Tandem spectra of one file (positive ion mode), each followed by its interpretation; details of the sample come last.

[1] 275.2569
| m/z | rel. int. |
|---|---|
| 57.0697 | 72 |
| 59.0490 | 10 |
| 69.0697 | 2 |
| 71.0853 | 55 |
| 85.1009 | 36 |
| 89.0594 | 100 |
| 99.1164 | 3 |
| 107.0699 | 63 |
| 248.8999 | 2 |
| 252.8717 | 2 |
[M+H]+ of C16H34O3; probably 2-(2-dodecoxyethoxy)ethanol, CCCCCCCCCCCCOCCOCCO or a near isomer. Class: Organooxygen compounds. (p = 0.77). Eluted at 31.8 min.
Candidates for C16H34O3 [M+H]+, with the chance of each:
- 0.77 2-(2-dodecoxyethoxy)ethanol, CCCCCCCCCCCCOCCOCCO
- 0.23 something else

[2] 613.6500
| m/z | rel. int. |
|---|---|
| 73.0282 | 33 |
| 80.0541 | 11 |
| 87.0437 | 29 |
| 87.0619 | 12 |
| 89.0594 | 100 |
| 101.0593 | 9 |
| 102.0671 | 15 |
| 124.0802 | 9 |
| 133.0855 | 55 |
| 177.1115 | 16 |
Small ions: 133.0855 C6H13O3+, 101.0593 C5H9O2+, 89.0594 C4H9O2+, 87.0437 C4H7O2+, 73.0282 C3H5O2+. Often a marker: 133.0855 (polyethylene glycol unit), 89.0594 (polyethylene glycol unit); isomers are possible. Formula: undetermined. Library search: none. Eluted at 31.7 min.

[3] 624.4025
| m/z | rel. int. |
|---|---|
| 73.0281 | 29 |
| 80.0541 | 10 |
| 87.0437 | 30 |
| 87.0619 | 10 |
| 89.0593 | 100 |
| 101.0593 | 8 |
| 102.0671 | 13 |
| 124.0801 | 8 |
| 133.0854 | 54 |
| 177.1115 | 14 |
Small ions: 133.0854 C6H13O3+, 101.0593 C5H9O2+, 89.0593 C4H9O2+, 87.0437 C4H7O2+, 73.0281 C3H5O2+. Often a marker: 133.0854 (polyethylene glycol unit), 89.0593 (polyethylene glycol unit); isomers are possible. Formula: undetermined. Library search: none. Eluted at 31.7 min.

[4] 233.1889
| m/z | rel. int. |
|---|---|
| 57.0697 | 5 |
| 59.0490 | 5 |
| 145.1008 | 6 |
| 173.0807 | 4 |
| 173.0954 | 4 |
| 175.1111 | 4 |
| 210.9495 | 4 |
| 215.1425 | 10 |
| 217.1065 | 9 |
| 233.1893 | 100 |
Best ion formula, uncertain: C16H25O+. A better scan would help confirm this. (p = 0.86). Eluted at 31.8 min.

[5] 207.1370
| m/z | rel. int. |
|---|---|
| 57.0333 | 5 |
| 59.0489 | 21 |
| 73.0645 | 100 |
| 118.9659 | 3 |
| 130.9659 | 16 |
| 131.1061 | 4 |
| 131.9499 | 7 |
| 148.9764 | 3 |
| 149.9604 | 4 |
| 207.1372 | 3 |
Best ion formula, uncertain: C13H19O2+. (p = 0.84). Eluted at 31.7 min.

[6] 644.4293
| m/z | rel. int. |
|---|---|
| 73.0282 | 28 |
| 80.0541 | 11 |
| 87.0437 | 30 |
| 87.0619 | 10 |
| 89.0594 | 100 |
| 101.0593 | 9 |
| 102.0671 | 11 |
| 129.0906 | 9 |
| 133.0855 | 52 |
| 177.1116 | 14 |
Small ions: 133.0855 C6H13O3+, 129.0906 C7H13O2+, 101.0593 C5H9O2+, 89.0594 C4H9O2+, 87.0437 C4H7O2+, 73.0282 C3H5O2+. Often a marker: 133.0855 (polyethylene glycol unit), 89.0594 (polyethylene glycol unit); isomers are possible. Formula: undetermined. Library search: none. Eluted at 31.7 min.

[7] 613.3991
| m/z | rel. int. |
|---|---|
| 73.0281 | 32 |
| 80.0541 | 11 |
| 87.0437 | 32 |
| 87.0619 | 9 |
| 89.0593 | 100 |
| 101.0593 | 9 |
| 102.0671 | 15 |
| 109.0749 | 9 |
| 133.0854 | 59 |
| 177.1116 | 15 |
Small ions: 133.0854 C6H13O3+, 101.0593 C5H9O2+, 89.0593 C4H9O2+, 87.0437 C4H7O2+, 73.0281 C3H5O2+. Often a marker: 133.0854 (polyethylene glycol unit), 89.0593 (polyethylene glycol unit); isomers are possible. Formula: undetermined. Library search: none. Eluted at 31.8 min.

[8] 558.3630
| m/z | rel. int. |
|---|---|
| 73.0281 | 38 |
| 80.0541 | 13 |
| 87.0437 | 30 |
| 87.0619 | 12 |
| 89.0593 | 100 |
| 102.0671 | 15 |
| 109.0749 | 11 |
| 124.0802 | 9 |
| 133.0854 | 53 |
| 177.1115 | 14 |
Small ions: 133.0854 C6H13O3+, 89.0593 C4H9O2+, 87.0437 C4H7O2+, 73.0281 C3H5O2+. Often a marker: 133.0854 (polyethylene glycol unit), 89.0593 (polyethylene glycol unit); isomers are possible. Formula candidates: C29H52NO9+ (score 0.08, explains 79%). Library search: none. Eluted at 31.8 min.

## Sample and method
Organism or sample type: Archangium primigenium
MS platform: Orbitrap Fusion
Method: Orbitrap Fusion
Dataset: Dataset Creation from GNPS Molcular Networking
